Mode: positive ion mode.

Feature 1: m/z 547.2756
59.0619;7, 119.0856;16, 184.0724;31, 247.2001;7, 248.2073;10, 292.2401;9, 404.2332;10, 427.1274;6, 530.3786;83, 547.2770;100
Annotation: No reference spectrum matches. Formula: undetermined. Fragments with one fitting formula: 119.0856 C9H11+. Elutes at 93 s.

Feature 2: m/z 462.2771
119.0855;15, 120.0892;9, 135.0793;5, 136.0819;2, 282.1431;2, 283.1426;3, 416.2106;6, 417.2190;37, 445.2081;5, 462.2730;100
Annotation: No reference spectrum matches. Formula: undetermined. Precursor loses C2H7N to 417.2190. Fragments with one fitting formula: 119.0855 C9H11+. Elutes at 44 s.

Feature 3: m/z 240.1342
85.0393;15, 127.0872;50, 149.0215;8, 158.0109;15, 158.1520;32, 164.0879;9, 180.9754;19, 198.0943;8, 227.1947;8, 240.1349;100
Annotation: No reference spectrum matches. Formula: undetermined. Fragments with one fitting formula: 127.0872 C6H11N2O+, 85.0393 C3H5N2O+. Elutes at 76 s.

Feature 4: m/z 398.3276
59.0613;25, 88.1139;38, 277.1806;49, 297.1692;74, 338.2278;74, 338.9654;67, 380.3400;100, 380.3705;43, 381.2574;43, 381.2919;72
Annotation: Tentative composition C23H44NO4+. This scan alone may not settle the call. Elutes at 100 s.

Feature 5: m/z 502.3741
121.0649;3 [C8H9O+], 133.0849;5, 165.0918;3 [C10H13O2+], 209.1182;2 [C12H17O3+], 247.2084;3, 291.2308;7, 335.2684;2, 359.2088;16, 485.3443;46 [C27H49O7+ (loss of NH3)], 502.3697;100 [C27H52NO7+ precursor]
Annotation: Likely formula C27H48O7 ([M+NH4]+, ion C27H52NO7+). Class: Benzene and substituted derivatives. (p = 0.90). Elutes at 95 s.
Structure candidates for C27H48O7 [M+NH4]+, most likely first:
- CCCCCCC(C)(C)c1ccc(OCCOCCOCCOCCOCCOCCO)cc1: 0.13
- CCCCCCCCCc1ccc(OCCOCCOCCOCCOCCOCCO)cc1: 0.12
- other: 0.75

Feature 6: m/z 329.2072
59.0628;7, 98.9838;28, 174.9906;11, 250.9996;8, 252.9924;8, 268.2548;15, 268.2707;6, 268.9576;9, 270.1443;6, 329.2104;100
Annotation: Tentative composition C16H34KO4+. This ion alone may not settle the call. Elutes at 79 s.

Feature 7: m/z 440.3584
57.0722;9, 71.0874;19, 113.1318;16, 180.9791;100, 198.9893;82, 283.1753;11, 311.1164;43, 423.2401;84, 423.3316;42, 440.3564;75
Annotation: Tentative composition C22H50NO7+. This scan alone may not settle the call. Elutes at 64 s.

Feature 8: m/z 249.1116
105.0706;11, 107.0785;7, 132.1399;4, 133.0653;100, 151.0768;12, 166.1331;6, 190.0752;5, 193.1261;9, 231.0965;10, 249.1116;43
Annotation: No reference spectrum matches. Formula: undetermined. Fragments with one fitting formula: 166.1331 C9H16N3+, 105.0706 C8H9+. Elutes at 78 s.

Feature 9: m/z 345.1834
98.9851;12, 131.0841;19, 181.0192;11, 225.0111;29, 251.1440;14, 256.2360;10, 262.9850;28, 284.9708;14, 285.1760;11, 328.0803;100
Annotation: Tentative composition C24H25O2+. This scan alone may not settle the call. Much of the strong signal is not assigned to this ion. Elutes at 72 s.

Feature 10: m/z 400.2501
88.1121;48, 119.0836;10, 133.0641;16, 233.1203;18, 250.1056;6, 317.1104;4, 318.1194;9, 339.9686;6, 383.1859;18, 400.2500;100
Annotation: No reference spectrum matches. Formula: undetermined. Fragments with one fitting formula: 88.1121 C5H14N+. Elutes at 67 s.

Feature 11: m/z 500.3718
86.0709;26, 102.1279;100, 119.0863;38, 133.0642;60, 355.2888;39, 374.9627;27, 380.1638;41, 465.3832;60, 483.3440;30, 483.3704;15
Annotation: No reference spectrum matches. Formula: undetermined. Precursor loses NH3 to 483.3440. Fragments with one fitting formula: 119.0863 C9H11+, 102.1279 C6H16N+. Elutes at 77 s.

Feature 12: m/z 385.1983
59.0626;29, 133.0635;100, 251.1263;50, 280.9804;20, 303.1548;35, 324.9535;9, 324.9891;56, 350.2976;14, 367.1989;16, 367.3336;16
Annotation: Tentative composition C23H29O5+. This scan alone may not settle the call. Elutes at 61 s.

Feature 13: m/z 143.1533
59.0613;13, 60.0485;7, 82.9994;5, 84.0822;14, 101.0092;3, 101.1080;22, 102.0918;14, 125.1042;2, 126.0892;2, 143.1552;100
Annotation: Likely formula C8H18N2 ([M+H]+, ion C8H19N2+). Elutes at 109 s.

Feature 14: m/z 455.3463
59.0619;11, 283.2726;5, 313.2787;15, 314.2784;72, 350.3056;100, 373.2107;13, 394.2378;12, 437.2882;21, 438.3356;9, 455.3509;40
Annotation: Composition C25H47N2O5+; not identified further. This ion alone may not settle the call. Elutes at 100 s.

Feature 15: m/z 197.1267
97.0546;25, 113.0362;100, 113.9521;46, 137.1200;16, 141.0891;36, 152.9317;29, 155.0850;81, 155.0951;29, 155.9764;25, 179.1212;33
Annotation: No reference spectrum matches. Formula: undetermined. Elutes at 91 s.

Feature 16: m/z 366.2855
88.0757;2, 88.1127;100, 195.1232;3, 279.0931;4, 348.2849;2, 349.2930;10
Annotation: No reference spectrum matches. Candidate ion formulas, none certain: C18H40NO6+ (66% of fragment height). Fragments with one fitting formula: 88.1127 C5H14N+. Elutes at 92 s.

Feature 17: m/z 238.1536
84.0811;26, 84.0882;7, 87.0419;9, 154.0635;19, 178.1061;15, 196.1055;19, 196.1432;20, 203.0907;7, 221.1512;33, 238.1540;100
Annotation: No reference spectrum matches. Formula: undetermined. Precursor loses C2H2O to 196.1432, C3H6 to 196.1055. Fragments with one fitting formula: 84.0811 C5H10N+. Elutes at 99 s.

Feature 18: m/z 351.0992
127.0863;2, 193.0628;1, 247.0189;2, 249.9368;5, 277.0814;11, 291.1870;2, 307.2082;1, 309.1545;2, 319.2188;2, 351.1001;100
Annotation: Tentative composition C19H20KO4+. This ion alone may not settle the call. Elutes at 66 s.

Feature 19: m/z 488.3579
121.0638;3 [C8H9O+], 133.0854;4, 165.0909;4 [C10H13O2+], 209.1172;3 [C12H17O3+], 233.1898;5 [C16H25O+], 277.2153;8, 359.2069;25 [C18H31O7+], 415.2120;3, 471.3318;56 [C26H47O7+ (loss of NH3)], 488.3589;100 [C26H50NO7+ precursor]
Annotation: [M+NH4]+ of C26H46O7, probably CC(C)(C)CC(C)(C)c1ccc(OCCOCCOCCOCCOCCOCCO)cc1. (p = 0.78). Elutes at 72 s.
Structure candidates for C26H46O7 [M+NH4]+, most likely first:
- CC(C)(C)CC(C)(C)c1ccc(OCCOCCOCCOCCOCCOCCO)cc1: 0.78
- other: 0.22

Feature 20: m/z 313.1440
60.0465;7, 71.0871;4, 91.0550;63 [C7H7+], 142.1584;57, 149.0232;85 [C8H5O3+], 172.1687;100, 184.1686;4, 205.0870;25 [C12H13O3+], 239.0679;3, 313.1445;48 [C19H21O4+ precursor]
Annotation: [M+H]+ of C19H20O4; a weak lead is Benzyl butyl phthalate, CCCCOC(=O)c1ccccc1C(=O)OCc1ccccc1 or something close to it. (p = 0.52). Elutes at 66 s.
Structure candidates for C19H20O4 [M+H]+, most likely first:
- Benzyl butyl phthalate, CCCCOC(=O)c1ccccc1C(=O)OCc1ccccc1: 0.52
- other: 0.48

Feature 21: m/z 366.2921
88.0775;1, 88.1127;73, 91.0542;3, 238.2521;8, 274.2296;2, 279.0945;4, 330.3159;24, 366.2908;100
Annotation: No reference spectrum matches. Formula: undetermined. Precursor loses HCl to 330.3159. Fragments with one fitting formula: 88.1127 C5H14N+. Elutes at 64 s.

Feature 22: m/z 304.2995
58.0680;2, 91.0558;12, 212.2374;18 [C14H30N+ (loss of C7H8)], 304.3002;100 [C21H38N+ precursor]
Annotation: Tentative composition C21H38N+. This scan alone may not settle the call. (p = 0.84). Elutes at 50 s.

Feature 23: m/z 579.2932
301.1394;100 [C16H22NaO4+], 579.2922;24 [C32H44NaO8+ precursor]
Annotation: Composition C32H44NaO8+; not identified further. This scan alone may not settle the call. (p = 0.95). Elutes at 95 s.

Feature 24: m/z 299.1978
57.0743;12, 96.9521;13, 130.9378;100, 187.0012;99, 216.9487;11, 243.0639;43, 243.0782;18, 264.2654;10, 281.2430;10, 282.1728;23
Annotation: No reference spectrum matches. Formula: undetermined. Precursor loses NH3 to 282.1728. Elutes at 104 s.

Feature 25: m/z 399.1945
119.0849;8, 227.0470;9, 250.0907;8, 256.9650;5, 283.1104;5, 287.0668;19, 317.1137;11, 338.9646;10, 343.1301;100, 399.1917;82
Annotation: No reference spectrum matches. Formula: undetermined. Precursor loses C4H8 to 343.1301. Fragments with one fitting formula: 119.0849 C9H11+. Elutes at 58 s.

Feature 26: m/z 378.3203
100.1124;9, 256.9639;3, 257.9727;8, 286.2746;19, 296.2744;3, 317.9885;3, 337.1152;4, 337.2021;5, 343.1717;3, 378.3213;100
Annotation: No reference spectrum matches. Formula: undetermined. Fragments with one fitting formula: 100.1124 C6H14N+. Elutes at 48 s.

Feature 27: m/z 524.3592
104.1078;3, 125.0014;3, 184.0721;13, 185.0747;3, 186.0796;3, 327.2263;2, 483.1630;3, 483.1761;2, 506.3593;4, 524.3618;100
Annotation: Tentative composition C26H53NO7P+. The selected precursor is its M+2 isotope peak. (p = 0.76). Elutes at 103 s.

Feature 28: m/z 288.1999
95.0863;8 [C7H11+], 135.1171;14 [C10H15+], 153.1275;11 [C10H17O+], 184.2052;11 [C12H26N+], 191.1794;17 [C14H23+ (loss of CH7NO2S)], 242.1937;9 [C14H28NS+ (loss of CH2O2)], 253.2153;17, 271.1748;19, 271.2240;8, 288.1986;100 [C15H30NO2S+ precursor]
Annotation: Likely formula C15H29NO2S ([M+H]+, ion C15H30NO2S+). (p = 0.93). Elutes at 53 s.
Structure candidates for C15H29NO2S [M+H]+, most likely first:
- 2-undecyl-1,3-thiazolidine-4-carboxylic Acid, CCCCCCCCCCCC1NC(C(=O)O)CS1: 0.50
- other: 0.50

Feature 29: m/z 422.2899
59.0625;5, 71.0862;5 [C5H11+], 109.1004;17 [C8H13+], 113.1298;4, 127.1108;100 [C8H15O+], 149.0228;62 [C8H5O3+], 279.1551;7, 387.2359;9, 405.2646;91 [C24H37O5+ (loss of NH3)], 422.2875;50 [C24H40NO5+ precursor]
Annotation: Likely formula C24H36O5 ([M+NH4]+, ion C24H40NO5+). Class: Benzene and substituted derivatives. (p = 0.85). Elutes at 110 s.

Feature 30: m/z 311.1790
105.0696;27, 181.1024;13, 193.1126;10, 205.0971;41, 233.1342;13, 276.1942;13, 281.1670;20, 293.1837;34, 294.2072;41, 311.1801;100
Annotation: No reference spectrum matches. Formula: undetermined. Precursor loses CH2O to 281.1670. Fragments with one fitting formula: 105.0696 C8H9+. Elutes at 102 s.

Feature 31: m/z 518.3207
146.9809;4 [C2H5NaO4P+], 159.0627;6 [C5H12NaO4+], 313.2716;7 [C19H37O3+], 377.2614;4, 381.2975;11, 457.9495;4, 459.2310;5, 459.2448;9 [C21H41NaO7P+ (loss of C3H9N)], 459.2606;5, 518.3218;100 [C24H50NNaO7P+ precursor]
Annotation: Tentative composition C24H50NNaO7P+. (p = 0.76). Elutes at 93 s.

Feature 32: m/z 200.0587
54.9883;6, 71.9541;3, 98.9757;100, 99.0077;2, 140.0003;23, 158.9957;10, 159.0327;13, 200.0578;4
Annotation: Probably not a sample metabolite as such: calcium adduct ion, CaC7H14NO3+. (p = 0.58). Elutes at 94 s.

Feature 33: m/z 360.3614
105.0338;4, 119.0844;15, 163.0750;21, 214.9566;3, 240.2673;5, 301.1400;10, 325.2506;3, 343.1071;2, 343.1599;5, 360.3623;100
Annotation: Tentative composition C25H46N+. Elutes at 106 s.

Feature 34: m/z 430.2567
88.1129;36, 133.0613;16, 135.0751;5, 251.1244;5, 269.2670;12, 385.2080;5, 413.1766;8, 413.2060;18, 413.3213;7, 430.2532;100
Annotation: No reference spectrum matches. Formula: undetermined. Fragments with one fitting formula: 88.1129 C5H14N+. Elutes at 62 s.

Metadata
Species: Homo sapiens
Study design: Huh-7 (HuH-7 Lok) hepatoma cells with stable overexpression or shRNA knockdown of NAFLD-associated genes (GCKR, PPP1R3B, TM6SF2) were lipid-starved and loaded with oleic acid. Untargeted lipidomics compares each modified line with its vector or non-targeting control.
Run details: strain: HuH-7 Lok; material: cultured hepatoma cells; genotype: empty vector control; treatment: oleic acid 200 uM; medium: delipidated serum DMEM; method: positive mode QTOF lipidomics; time: 24 h
Dataset: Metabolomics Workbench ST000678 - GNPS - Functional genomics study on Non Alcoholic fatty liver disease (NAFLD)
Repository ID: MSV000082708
